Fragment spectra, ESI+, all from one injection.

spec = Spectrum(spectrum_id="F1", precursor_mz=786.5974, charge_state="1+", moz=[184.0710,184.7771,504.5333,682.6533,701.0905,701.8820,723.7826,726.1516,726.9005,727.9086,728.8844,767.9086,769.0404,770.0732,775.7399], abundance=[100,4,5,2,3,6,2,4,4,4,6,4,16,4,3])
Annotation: Ion formula probably C44H85NO8P+. Retention 5230 s.

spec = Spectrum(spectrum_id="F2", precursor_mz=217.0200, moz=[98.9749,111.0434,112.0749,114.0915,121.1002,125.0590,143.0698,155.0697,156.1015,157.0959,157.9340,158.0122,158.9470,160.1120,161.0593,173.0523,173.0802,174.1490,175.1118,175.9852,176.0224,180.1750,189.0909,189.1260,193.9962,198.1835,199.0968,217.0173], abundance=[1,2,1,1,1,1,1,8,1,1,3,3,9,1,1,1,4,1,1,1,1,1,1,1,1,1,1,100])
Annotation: No confident formula. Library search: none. Retention 5188 s.

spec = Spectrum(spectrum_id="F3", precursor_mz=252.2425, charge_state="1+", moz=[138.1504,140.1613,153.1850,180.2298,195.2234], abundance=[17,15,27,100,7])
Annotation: The ion is C15H30N3+. A better scan would help confirm this. Much of the strong signal is not assigned to this ion. Retention 5200 s.

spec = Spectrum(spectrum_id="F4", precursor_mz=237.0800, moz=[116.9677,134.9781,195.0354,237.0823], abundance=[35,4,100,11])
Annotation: Probably not a sample metabolite as such: calcium adduct ion, CaC8H21O3S+. Confidence 0.93. Retention 5223 s.

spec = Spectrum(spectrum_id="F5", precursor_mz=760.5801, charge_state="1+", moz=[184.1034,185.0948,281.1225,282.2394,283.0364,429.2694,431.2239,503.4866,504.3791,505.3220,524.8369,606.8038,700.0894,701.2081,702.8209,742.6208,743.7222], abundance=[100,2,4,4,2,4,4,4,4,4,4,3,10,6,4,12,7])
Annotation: The ion is C42H83NO8P+. A better scan would help confirm this. Much of the strong signal is not assigned to this ion. Retention 5226 s.

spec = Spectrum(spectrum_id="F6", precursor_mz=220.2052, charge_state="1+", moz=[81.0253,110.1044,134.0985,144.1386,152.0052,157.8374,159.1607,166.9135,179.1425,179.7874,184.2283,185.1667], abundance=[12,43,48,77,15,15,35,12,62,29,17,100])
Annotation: Ion formula probably C15H26N+. A better scan would help confirm this. Much of the strong signal is not assigned to this ion. Retention 5200 s.

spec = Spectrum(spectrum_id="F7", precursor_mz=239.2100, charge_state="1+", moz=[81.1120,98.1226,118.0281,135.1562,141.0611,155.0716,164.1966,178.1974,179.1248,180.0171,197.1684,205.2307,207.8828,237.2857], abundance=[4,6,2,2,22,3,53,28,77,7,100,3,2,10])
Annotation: The ion is C14H27N2O+. A better scan would help confirm this. Much of the strong signal is not assigned to this ion. Retention 5224 s.

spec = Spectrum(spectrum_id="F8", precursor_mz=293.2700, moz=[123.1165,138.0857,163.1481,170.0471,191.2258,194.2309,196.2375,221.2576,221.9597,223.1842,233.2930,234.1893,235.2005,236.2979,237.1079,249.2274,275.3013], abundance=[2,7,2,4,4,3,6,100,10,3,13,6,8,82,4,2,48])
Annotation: The ion is C17H33N4+. A better scan would help confirm this. Much of the strong signal is not assigned to this ion. Retention 5212 s.

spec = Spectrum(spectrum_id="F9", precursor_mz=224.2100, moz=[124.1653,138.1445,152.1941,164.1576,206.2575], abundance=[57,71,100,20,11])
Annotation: The ion is C13H26N3+. A better scan would help confirm this. Much of the strong signal is not assigned to this ion. Retention 5182 s.

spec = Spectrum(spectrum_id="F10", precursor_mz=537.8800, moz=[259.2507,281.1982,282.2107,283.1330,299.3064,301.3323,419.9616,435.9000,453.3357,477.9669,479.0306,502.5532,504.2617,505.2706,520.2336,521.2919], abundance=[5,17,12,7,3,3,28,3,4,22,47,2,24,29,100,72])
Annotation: Likely inorganic or metal-containing ion. A better scan would help confirm this. Confidence 0.77. Retention 5182 s.

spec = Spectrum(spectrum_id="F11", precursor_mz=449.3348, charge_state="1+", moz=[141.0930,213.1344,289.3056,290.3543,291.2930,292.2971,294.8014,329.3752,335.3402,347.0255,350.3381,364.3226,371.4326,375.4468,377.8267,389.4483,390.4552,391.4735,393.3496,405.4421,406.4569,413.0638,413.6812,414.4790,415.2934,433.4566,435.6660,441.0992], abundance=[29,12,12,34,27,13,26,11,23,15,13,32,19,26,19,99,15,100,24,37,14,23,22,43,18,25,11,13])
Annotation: Ion formula probably C26H45N2O4+. A better scan would help confirm this. Much of the strong signal is not assigned to this ion. Retention 5181 s.

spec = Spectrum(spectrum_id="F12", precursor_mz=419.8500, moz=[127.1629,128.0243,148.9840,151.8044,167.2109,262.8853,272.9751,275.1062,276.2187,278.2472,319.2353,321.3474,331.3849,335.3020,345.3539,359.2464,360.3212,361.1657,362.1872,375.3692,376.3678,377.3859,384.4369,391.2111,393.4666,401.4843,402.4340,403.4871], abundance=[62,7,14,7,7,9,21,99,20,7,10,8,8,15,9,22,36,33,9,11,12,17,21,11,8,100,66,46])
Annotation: Likely inorganic or metal-containing ion. A better scan would help confirm this. Confidence 0.78. Retention 5172 s.

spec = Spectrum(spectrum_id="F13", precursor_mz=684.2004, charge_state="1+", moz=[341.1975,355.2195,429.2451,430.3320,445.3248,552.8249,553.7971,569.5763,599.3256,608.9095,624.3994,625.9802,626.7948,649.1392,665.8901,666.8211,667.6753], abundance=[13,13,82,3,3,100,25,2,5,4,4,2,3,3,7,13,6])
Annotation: Likely siloxane background ion. A better scan would help confirm this. Confidence 0.93. Retention 5213 s.

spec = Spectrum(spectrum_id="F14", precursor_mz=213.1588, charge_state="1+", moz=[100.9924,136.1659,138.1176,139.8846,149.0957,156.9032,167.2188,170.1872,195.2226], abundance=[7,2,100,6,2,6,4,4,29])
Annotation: Ion formula probably C11H21N2O2+. Much of the strong signal is not assigned to this ion. Retention 5194 s.

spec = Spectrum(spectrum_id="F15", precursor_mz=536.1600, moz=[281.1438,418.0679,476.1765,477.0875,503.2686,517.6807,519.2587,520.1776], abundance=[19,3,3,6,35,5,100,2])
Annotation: Likely siloxane background ion. A better scan would help confirm this. Confidence 0.93. Retention 5198 s.

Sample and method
Species: Homo sapiens
Instrument: LTQ Orbitrap Velos
Sample: method: lipidomics LC-MS/MS positive mode, HSS T3 column, LTQ Orbitrap Velos; treatment: icMERS-CoV infection; time: 12 h; material: primary human airway epithelial cells
Study: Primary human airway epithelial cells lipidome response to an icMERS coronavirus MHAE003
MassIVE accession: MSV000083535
